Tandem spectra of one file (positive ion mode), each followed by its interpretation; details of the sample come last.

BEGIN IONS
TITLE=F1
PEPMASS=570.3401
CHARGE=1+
184.0740 100 C5H15NO4P+
104.1077 95 C5H14NO+
86.0972 55 C5H12N+
125.0003 28 C2H6O4P+
570.3420 20 C26H53NO10P+ precursor
60.0817 15 C3H10N+
552.3313 13 C26H51NO9P+ (H2O lost)
412.2114 13 C17H35NO8P+
534.3196 8
452.2407 6
71.0738 6
98.9848 4 H4O4P+
56.0505 4
55.0550 2
418.2792 2
516.3099 2
460.9306 2
END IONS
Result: Tentatively the lipid LPC 18:1;O3 (C26H52NO10P, [M+H]+). A better scan would help confirm this. Estimated probability 0.89. RT 2.4 min.

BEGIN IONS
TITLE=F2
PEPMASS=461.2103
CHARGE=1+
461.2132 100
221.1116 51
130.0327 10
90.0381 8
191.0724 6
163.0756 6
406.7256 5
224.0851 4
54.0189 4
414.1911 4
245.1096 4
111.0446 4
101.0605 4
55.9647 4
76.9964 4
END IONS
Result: Fragments with one fitting formula: 111.0446 C6H7O2+, 101.0605 C5H9O2+. No confident formula. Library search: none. RT 2.5 min.

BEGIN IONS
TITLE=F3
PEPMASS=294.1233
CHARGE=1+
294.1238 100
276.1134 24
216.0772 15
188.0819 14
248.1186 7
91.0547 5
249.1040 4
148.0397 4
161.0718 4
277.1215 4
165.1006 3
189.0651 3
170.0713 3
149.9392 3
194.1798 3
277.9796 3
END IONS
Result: The ion is C17H16N3O2+. A better scan would help confirm this. RT 2.5 min.

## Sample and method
Instrument: Q Exactive Plus
Run type: pooled QC
Method: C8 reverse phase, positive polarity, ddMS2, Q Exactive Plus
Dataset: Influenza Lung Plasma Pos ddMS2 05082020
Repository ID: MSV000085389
